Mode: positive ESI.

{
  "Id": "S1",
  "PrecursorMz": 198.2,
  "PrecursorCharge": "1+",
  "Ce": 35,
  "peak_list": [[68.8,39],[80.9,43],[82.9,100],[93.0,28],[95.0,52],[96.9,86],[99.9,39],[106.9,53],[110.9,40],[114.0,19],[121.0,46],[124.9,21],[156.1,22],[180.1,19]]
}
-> Tentative composition C12H24NO+. The call may need more than this one scan. RT = 11.2 min

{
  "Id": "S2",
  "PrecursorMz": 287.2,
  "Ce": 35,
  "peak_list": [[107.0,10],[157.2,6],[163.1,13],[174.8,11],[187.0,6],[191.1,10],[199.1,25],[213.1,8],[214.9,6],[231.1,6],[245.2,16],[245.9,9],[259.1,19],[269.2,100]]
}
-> Tentative composition C16H31O4+. The call may need more than this one scan. RT = 11.2 min

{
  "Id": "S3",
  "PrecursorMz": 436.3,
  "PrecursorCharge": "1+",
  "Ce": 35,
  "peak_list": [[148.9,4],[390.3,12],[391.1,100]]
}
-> Tentative composition C26H46NO4+. The call may need more than this one scan. RT = 9.9 min

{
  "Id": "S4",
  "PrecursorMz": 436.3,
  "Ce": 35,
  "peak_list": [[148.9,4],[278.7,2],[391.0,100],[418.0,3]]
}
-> Tentative composition C26H46NO4+. The call may need more than this one scan. RT = 11.7 min

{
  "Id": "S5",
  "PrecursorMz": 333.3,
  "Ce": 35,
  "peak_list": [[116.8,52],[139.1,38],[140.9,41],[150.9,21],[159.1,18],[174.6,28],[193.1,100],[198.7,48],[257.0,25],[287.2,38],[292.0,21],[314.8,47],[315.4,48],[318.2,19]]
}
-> Tentative composition C19H41O4+. The call may need more than this one scan. RT = 11.3 min

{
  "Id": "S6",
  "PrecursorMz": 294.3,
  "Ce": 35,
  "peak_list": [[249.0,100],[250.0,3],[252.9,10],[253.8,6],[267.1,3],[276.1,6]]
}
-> Tentative composition C15H36NO4+. The call may need more than this one scan. RT = 11.5 min

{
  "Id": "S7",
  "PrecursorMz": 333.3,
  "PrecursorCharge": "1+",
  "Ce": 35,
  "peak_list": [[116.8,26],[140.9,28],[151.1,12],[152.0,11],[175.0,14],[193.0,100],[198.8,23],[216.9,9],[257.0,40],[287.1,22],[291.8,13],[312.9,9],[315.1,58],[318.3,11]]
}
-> Tentative composition C19H41O4+. The call may need more than this one scan. RT = 10.2 min

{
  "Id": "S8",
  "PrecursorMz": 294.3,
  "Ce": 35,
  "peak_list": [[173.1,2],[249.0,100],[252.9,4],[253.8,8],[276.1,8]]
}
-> Tentative composition C15H36NO4+. The call may need more than this one scan. RT = 11.8 min

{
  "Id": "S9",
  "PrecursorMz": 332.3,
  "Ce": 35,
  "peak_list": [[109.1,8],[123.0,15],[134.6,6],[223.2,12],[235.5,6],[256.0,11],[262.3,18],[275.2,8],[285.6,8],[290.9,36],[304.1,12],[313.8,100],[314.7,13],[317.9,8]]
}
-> Tentative composition C18H38NO4+. The call may need more than this one scan. RT = 12.1 min

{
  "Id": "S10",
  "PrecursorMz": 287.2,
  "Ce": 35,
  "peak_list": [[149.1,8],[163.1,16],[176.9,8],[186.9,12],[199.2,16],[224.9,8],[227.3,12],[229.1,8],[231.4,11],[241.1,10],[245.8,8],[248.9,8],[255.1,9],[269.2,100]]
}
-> Tentative composition C16H31O4+. The call may need more than this one scan. RT = 11.6 min

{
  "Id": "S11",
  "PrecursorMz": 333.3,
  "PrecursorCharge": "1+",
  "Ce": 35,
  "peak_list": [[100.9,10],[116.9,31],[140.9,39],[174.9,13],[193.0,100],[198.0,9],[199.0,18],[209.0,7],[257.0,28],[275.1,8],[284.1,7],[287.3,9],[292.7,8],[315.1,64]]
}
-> Tentative composition C19H41O4+. The call may need more than this one scan. RT = 11.6 min

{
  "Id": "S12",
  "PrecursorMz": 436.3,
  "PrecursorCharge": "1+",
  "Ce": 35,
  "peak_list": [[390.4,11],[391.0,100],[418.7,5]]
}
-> Tentative composition C26H46NO4+. The call may need more than this one scan. RT = 11.7 min

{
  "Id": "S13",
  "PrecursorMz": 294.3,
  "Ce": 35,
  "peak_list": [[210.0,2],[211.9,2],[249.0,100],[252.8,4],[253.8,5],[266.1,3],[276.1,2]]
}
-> Tentative composition C15H36NO4+. The call may need more than this one scan. RT = 11.0 min

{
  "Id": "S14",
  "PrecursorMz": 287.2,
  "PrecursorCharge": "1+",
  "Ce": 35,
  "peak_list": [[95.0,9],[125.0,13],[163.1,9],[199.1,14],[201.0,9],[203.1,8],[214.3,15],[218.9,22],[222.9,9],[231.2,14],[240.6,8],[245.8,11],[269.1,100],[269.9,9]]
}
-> Tentative composition C16H31O4+. The call may need more than this one scan. RT = 10.7 min

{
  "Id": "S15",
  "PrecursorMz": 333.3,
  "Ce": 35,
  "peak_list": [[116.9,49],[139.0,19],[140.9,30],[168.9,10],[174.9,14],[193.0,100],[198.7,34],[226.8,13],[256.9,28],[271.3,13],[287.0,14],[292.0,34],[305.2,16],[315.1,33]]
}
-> Tentative composition C19H41O4+. The call may need more than this one scan. RT = 11.7 min

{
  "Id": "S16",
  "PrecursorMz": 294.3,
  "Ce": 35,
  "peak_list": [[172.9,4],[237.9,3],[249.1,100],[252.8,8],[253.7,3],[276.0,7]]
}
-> Tentative composition C15H36NO4+. The call may need more than this one scan. RT = 10.1 min

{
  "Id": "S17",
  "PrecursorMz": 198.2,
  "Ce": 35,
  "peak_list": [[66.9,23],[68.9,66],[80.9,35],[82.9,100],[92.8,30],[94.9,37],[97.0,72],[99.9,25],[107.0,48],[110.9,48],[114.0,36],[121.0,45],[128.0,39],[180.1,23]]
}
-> Tentative composition C12H24NO+. The call may need more than this one scan. RT = 10.2 min

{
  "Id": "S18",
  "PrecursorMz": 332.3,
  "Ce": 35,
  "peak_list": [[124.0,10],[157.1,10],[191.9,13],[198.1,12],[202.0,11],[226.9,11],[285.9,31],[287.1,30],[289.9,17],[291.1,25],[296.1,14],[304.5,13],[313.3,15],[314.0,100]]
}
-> Tentative composition C18H38NO4+. The call may need more than this one scan. RT = 10.4 min

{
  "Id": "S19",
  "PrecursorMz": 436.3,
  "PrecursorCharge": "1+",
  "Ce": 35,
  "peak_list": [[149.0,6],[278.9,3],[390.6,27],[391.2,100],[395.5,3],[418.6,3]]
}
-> Tentative composition C26H46NO4+. The call may need more than this one scan. RT = 10.4 min

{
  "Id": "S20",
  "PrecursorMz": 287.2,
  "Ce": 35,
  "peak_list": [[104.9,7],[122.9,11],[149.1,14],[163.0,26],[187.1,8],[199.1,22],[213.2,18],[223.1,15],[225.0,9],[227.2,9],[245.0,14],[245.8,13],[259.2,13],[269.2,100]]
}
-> Tentative composition C16H31O4+. The call may need more than this one scan. RT = 10.2 min

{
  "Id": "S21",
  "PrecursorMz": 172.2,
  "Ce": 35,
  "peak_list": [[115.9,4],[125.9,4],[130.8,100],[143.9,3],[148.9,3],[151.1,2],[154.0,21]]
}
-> Tentative composition C10H22NO+. The call may need more than this one scan. RT = 12.0 min

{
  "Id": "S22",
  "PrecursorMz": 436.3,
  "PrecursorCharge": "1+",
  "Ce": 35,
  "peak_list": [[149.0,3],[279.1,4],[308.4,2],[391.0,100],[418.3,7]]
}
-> Tentative composition C26H46NO4+. The call may need more than this one scan. RT = 11.2 min

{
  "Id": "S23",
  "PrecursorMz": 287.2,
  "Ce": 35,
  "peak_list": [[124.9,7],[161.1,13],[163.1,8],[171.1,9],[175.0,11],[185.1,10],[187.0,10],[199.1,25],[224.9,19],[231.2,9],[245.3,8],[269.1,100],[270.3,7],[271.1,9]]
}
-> Tentative composition C16H31O4+. The call may need more than this one scan. RT = 12.0 min

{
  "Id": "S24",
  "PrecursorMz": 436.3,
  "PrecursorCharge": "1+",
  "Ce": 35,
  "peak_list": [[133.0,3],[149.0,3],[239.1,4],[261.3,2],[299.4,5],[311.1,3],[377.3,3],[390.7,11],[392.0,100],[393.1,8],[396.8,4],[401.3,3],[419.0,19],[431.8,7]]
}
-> Tentative composition C26H46NO4+. The call may need more than this one scan. RT = 11.0 min

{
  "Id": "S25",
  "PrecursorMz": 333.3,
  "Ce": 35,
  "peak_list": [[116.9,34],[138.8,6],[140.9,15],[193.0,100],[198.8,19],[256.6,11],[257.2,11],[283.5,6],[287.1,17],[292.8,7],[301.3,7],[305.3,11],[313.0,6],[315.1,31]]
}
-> Tentative composition C19H41O4+. The call may need more than this one scan. RT = 10.3 min

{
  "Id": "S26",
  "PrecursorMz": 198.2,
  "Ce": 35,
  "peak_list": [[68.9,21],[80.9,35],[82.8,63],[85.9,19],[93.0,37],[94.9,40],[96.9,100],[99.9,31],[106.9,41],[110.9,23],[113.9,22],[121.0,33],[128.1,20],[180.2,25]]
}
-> Tentative composition C12H24NO+. The call may need more than this one scan. RT = 10.1 min

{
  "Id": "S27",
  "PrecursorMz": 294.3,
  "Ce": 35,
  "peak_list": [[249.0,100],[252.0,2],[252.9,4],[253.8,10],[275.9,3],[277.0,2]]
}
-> Tentative composition C15H36NO4+. The call may need more than this one scan. RT = 10.1 min

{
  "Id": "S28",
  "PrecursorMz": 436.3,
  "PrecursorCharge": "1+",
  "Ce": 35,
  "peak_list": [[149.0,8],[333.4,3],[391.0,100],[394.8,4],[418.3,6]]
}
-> Tentative composition C26H46NO4+. The call may need more than this one scan. RT = 10.7 min

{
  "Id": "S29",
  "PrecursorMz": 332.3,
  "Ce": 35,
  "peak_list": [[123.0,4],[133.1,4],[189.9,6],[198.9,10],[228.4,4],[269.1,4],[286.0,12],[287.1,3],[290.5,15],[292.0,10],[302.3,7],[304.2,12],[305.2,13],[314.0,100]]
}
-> Tentative composition C18H38NO4+. The call may need more than this one scan. RT = 11.7 min

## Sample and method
Instrument: LTQ-FT (Thermo Fisher Scientific)
Run details: a blank or control run
Data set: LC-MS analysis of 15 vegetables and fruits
